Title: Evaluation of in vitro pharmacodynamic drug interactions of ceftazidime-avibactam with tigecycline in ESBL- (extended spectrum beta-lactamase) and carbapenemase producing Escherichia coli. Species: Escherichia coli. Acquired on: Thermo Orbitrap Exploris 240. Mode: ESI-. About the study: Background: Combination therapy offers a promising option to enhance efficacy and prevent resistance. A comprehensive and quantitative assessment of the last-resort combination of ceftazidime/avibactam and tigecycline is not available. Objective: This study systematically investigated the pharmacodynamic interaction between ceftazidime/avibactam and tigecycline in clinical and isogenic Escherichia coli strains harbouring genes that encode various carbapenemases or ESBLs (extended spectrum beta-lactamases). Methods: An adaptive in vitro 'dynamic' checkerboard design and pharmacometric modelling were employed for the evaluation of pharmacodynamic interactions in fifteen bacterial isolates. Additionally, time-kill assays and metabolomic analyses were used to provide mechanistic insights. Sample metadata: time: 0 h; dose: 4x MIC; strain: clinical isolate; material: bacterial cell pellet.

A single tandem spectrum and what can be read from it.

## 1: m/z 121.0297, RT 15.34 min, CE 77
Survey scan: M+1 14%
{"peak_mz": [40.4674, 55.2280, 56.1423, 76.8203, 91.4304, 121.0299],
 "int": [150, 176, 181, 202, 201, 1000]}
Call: Ion formula C7H5O2-; adduct and structure open. This scan alone may not settle the call.
